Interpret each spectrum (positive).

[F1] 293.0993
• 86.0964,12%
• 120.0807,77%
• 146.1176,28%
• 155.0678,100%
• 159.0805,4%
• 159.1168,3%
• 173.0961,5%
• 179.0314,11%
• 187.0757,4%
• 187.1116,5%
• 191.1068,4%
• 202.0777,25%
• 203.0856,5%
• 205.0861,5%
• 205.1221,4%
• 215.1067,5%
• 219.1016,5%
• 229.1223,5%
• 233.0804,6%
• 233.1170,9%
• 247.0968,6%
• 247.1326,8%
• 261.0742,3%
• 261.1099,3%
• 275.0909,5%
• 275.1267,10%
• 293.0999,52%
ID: Small ions: 146.1176 C7H16NO2+, 120.0807 C8H10N+, 86.0964 C5H12N+. Often a marker: 120.0807 (phenylalanine immonium); isomers are possible. Eluted at 306 s.

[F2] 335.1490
• 171.1172,6% = C13H15+
• 187.1119,8% = C13H15O+
• 201.0909,8% = C13H13O2+
• 202.0777,56%
• 203.0842,11%
• 215.1070,12% = C14H15O2+
• 229.0863,9% = C14H13O3+
• 229.1222,10% = C15H17O2+
• 233.1174,6% = C14H17O3+
• 243.1017,11% = C15H15O3+
• 243.1377,11% = C16H19O2+
• 247.0960,7% = C14H15O4+
• 257.0814,7% = C15H13O4+
• 257.1172,16% = C16H17O3+
• 261.1110,8%
• 261.1489,6% = C16H21O3+
• 271.1329,18% = C17H19O3+
• 275.0902,10%
• 275.1264,17%
• 289.1066,13% = C16H17O5+
• 289.1430,22% = C17H21O4+
• 299.1282,7% = C18H19O4+
• 303.0857,6%
• 303.1233,7% = C17H19O5+
• 317.1004,11%
• 317.1372,26%
• 317.1755,7%
• 335.1487,100% = precursor
ID: Likely formula C18H22O6 ([M+H]+, ion C18H23O6+). Confidence 0.76. Eluted at 316 s.

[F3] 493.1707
• 202.0777,58%
• 203.0813,11%
• 231.1345,5%
• 281.1531,4% = C19H21O2+
• 309.1128,4% = C19H17O4+
• 309.1478,4% = C20H21O3+
• 323.1273,4% = C20H19O4+
• 373.1647,3% = C21H25O6+
• 387.1443,4% = C21H23O7+
• 397.1657,4% = C23H25O6+
• 411.1800,4%
• 415.1387,8% = C22H23O8+
• 429.1199,4%
• 429.1550,4% = C23H25O8+
• 429.1913,5%
• 431.1688,4%
• 433.1529,6%
• 439.1760,4%
• 443.1390,5%
• 447.1646,4% = C23H27O9+
• 449.1782,4%
• 457.1863,6%
• 461.1077,4%
• 461.1451,10% = C23H25O10+
• 461.1813,4%
• 475.1582,12%
• 475.1955,11%
• 493.1691,100% = precursor
ID: Best ion formula, uncertain: C24H29O11+. Confidence 0.59. Eluted at 317 s.

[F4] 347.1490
• 199.1118,7% = C14H15O+
• 202.0777,47%
• 203.0838,9%
• 213.0907,7% = C14H13O2+
• 215.1066,6% = C14H15O2+
• 227.1071,10% = C15H15O2+
• 229.1224,8% = C15H17O2+
• 231.1017,6% = C14H15O3+
• 241.0857,7% = C15H13O3+
• 241.1221,15% = C16H17O2+
• 245.1173,8% = C15H17O3+
• 255.1015,9% = C16H15O3+
• 255.1373,11% = C17H19O2+
• 259.1330,9% = C16H19O3+
• 269.1170,11% = C17H17O3+
• 273.1115,11% = C16H17O4+
• 273.1487,8% = C17H21O3+
• 283.1329,11% = C18H19O3+
• 287.0894,8%
• 287.1264,18%
• 301.1080,8% = C17H17O5+
• 301.1428,26% = C18H21O4+
• 311.1275,8% = C19H19O4+
• 315.1234,9% = C18H19O5+
• 329.0995,7%
• 329.1373,23%
• 329.1729,10%
• 347.1486,100% = precursor
ID: Likely formula C19H22O6 ([M+H]+, ion C19H23O6+). Confidence 0.85. Eluted at 318 s.

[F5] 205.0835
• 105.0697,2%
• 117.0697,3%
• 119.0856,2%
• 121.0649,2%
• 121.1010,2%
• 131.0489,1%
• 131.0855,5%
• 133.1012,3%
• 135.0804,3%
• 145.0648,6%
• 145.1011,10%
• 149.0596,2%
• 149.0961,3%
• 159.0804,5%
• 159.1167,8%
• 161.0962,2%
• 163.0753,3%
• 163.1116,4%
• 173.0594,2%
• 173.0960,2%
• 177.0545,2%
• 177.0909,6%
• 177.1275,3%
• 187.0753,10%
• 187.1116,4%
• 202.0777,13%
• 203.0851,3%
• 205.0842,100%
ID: Best ion formula, uncertain: C10H14NaO3+. Eluted at 325 s.

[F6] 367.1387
• 201.0911,9% = C13H13O2+
• 202.0777,52%
• 203.0844,10%
• 215.1059,11% = C14H15O2+
• 229.0861,10% = C14H13O3+
• 233.0809,7% = C13H13O4+
• 243.1016,9% = C15H15O3+
• 247.0959,9% = C14H15O4+
• 261.1122,12% = C15H17O4+
• 261.1486,8% = C16H21O3+
• 271.0968,8% = C16H15O4+
• 271.1327,8% = C17H19O3+
• 275.0908,11% = C15H15O5+
• 275.1270,12% = C16H19O4+
• 289.1070,14% = C16H17O5+
• 289.1426,11% = C17H21O4+
• 303.1220,12% = C17H19O5+
• 303.1584,9%
• 307.1159,12%
• 307.1541,8%
• 317.1017,7% = C17H17O6+
• 321.1306,9%
• 321.1670,9%
• 331.1539,10%
• 335.1121,15% = C17H19O7+
• 349.1271,19%
• 349.1643,17%
• 367.1370,100% = precursor
ID: Likely formula C18H22O8 ([M+H]+, ion C18H23O8+). Confidence 0.85. Eluted at 331 s.

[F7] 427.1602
• 197.0963,7% = C14H13O+
• 202.0777,100%
• 203.0701,7%
• 203.0835,18%
• 203.1064,7% = C13H15O2+
• 231.1012,8% = C14H15O3+
• 233.1186,7%
• 243.1015,11% = C15H15O3+
• 245.1172,8% = C15H17O3+
• 247.0962,6% = C14H15O4+
• 257.1171,10% = C16H17O3+
• 259.1332,7% = C16H19O3+
• 281.1176,6% = C18H17O3+
• 285.1124,7% = C17H17O4+
• 289.1076,9% = C16H17O5+
• 317.1019,12% = C17H17O6+
• 331.1183,8% = C18H19O6+
• 331.1538,6% = C19H23O5+
• 349.1281,9% = C18H21O7+
• 349.1651,7% = C19H25O6+
• 359.1131,8% = C19H19O7+
• 363.1435,8% = C19H23O7+
• 377.1226,11% = C19H21O8+
• 381.1683,7%
• 391.1402,7%
• 391.1767,7%
• 395.1328,9% = C19H23O9+
• 409.1559,7%
ID: The ion is C20H27O10+. A better scan would help confirm this. Confidence 0.95. Eluted at 333 s.

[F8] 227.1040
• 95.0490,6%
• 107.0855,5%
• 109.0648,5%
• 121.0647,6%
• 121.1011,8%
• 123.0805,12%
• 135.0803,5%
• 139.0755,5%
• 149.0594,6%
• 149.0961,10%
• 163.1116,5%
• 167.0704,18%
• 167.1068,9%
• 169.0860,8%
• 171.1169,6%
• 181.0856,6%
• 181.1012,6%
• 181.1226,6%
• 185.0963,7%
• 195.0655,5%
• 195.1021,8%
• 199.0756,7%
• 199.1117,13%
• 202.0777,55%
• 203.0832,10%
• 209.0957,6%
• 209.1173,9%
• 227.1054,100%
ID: Best ion formula, uncertain: C13H16NaO2+. This ion alone may not settle the call. Eluted at 334 s.

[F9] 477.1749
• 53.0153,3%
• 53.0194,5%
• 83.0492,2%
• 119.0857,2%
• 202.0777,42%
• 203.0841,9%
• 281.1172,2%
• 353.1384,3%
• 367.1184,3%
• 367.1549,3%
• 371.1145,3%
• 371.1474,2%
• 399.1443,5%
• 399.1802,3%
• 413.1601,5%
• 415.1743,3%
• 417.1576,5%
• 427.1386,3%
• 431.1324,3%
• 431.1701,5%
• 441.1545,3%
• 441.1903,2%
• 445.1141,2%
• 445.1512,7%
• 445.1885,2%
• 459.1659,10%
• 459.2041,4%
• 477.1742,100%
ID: Neutral losses: CH2O2 to 431.1701. Small ions: 119.0857 C9H11+, 83.0492 C5H7O+. Eluted at 337 s.

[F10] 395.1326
• 202.0777,31%
• 203.0835,6%
• 229.1225,4% = C15H17O2+
• 243.1019,4% = C15H15O3+
• 271.1330,5% = C17H19O3+
• 275.1282,4% = C16H19O4+
• 285.1124,4% = C17H17O4+
• 289.1066,6% = C16H17O5+
• 289.1441,5% = C17H21O4+
• 297.1851,4%
• 299.1275,8% = C18H19O4+
• 303.1217,5%
• 313.1435,4%
• 317.1024,4% = C17H17O6+
• 317.1380,9% = C18H21O5+
• 321.1306,5%
• 331.1523,6%
• 335.1099,5%
• 335.1470,6%
• 345.1335,6%
• 349.1280,4% = C18H21O7+
• 349.1633,6%
• 359.1487,6%
• 363.1052,5%
• 363.1417,5%
• 377.1235,5% = C19H21O8+
• 377.1594,11%
• 395.1316,100% = precursor
ID: Likely formula C19H22O9 ([M+H]+, ion C19H23O9+). Confidence 0.83. Eluted at 344 s.

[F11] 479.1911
• 151.0753,4% = C9H11O2+
• 202.0777,54%
• 203.0837,10%
• 313.1069,5% = C18H17O5+
• 323.1276,5%
• 337.1437,4% = C21H21O4+
• 341.1386,6% = C20H21O5+
• 355.1543,7% = C21H23O5+
• 373.1644,4% = C21H25O6+
• 383.1492,7% = C22H23O6+
• 387.1445,4% = C21H23O7+
• 401.1607,7%
• 415.1384,5% = C22H23O8+
• 415.1756,5% = C23H27O7+
• 419.1334,7% = C21H23O9+
• 419.1716,6%
• 429.1189,5%
• 429.1549,5% = C23H25O8+
• 433.1486,6% = C22H25O9+
• 433.1866,6% = C23H29O8+
• 443.1691,4% = C24H27O8+
• 443.2057,4%
• 447.1270,6%
• 447.1659,5% = C23H27O9+
• 461.1438,7%
• 461.1809,11% = C24H29O9+
• 461.2190,7%
• 479.1902,100% = precursor
ID: Best ion formula, uncertain: C24H31O10+. Confidence 0.53. Eluted at 352 s.

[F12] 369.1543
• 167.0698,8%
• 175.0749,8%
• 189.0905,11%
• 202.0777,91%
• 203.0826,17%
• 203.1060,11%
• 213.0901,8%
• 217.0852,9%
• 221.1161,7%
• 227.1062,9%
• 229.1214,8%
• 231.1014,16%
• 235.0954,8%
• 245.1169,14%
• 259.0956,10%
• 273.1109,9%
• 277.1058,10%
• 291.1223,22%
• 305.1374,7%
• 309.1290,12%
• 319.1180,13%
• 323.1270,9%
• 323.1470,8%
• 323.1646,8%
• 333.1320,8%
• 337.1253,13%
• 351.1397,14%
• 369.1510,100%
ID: Neutral losses: C6H12O6 to 189.0905. Eluted at 352 s.

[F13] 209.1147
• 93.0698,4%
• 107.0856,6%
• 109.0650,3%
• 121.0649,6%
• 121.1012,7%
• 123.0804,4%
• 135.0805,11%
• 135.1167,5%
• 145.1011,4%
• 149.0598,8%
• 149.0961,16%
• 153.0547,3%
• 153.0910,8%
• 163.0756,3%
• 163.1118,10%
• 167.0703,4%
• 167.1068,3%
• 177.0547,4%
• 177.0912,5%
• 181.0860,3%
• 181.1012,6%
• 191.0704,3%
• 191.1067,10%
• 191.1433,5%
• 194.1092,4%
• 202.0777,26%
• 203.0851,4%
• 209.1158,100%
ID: Likely formula C10H18O3 ([M+Na]+, ion C10H18NaO3+). Eluted at 354 s.

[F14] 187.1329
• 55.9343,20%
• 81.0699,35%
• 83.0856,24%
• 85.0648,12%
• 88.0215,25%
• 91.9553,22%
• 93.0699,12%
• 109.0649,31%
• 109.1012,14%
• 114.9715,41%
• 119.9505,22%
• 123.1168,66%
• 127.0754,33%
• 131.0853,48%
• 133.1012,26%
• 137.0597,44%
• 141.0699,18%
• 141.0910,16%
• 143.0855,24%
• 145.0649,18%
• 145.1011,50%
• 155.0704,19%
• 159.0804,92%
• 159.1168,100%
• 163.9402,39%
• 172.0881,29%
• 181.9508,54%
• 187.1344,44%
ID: Likely formula C10H18O3 ([M+H]+, ion C10H19O3+). Eluted at 354 s.

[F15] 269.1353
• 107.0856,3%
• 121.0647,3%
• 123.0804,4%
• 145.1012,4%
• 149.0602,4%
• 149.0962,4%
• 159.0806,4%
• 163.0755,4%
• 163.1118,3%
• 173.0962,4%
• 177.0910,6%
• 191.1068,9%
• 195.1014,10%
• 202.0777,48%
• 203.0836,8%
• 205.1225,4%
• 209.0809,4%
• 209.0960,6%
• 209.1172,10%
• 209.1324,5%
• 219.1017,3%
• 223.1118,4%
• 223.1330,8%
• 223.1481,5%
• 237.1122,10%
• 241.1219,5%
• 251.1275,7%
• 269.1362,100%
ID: Small ions: 145.1012 C11H13+, 107.0856 C8H11+. Eluted at 355 s.

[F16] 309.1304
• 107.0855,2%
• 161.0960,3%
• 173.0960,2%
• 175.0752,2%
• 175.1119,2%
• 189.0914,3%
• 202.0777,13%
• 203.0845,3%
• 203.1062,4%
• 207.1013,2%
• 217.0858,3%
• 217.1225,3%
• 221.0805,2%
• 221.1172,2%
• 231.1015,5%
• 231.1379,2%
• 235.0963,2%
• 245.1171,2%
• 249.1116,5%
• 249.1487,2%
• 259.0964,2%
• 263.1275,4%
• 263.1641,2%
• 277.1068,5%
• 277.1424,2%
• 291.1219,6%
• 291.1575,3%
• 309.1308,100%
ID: Reads as calcium adduct ion (CaC14H25N2OS+). Confidence 0.51. Eluted at 362 s.

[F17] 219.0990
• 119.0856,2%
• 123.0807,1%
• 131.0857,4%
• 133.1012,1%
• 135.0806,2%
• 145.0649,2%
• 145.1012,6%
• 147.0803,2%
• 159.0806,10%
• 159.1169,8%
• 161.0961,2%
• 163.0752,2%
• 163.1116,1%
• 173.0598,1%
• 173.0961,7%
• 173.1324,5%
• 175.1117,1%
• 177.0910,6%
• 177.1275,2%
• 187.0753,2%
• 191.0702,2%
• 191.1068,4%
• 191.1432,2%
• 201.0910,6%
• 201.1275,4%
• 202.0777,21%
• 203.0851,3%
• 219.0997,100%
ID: The ion is C11H16NaO3+. This ion alone may not settle the call. Eluted at 363 s.

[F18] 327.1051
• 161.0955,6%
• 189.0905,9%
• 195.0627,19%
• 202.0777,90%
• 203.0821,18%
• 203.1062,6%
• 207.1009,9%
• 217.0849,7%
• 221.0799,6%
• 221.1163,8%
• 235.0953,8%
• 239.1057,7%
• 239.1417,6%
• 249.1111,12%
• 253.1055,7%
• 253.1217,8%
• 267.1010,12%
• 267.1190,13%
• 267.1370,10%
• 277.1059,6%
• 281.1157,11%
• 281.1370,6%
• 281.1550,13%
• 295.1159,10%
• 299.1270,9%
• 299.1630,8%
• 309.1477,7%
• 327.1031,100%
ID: Reads as calcium adduct ion (CaC13H23N2O3S+). Confidence 0.56. Eluted at 366 s.

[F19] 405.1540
• 202.0777,31%
• 203.0834,6%
• 257.1171,4% = C16H17O3+
• 281.1174,3% = C18H17O3+
• 285.1126,5% = C17H17O4+
• 285.1485,4% = C18H21O3+
• 299.1273,6% = C18H19O4+
• 299.1637,4% = C19H23O3+
• 313.1081,3%
• 313.1435,4% = C19H21O4+
• 317.1377,4% = C18H21O5+
• 327.1228,5% = C19H19O5+
• 327.1588,6% = C20H23O4+
• 331.1171,5% = C18H19O6+
• 331.1541,4% = C19H23O5+
• 341.1381,5% = C20H21O5+
• 341.1743,6%
• 345.1321,7%
• 345.1689,5%
• 359.1495,8% = C20H23O6+
• 359.1839,6%
• 369.1330,4% = C21H21O6+
• 369.1707,4%
• 373.1280,7% = C20H21O7+
• 373.1631,5%
• 387.1434,8% = C21H23O7+
• 387.1808,11%
• 405.1530,100% = precursor
ID: Likely formula C21H24O8 ([M+H]+, ion C21H25O8+). Confidence 0.72. Eluted at 372 s.

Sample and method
Listed for the study as a whole: Synechococcus, environmental samples
Instrument: Orbitrap Exploris 480
Preparation in this study: Seawater DOM extracted by PPL SPE, mixed with Synechococcus methanol extract, redissolved in 50% methanol. Hypersil Gold C18 column, water/acetonitrile with 0.1% formic acid gradient, Orbitrap Exploris 480, HESI positive mode, MS2 DDA.
Material: marine DOM extract only
Method: Pos mode, MS2, Orbitrap Exploris 480, C18
Dataset: DOM Interlab Ring Trial LCMS - Lab 26
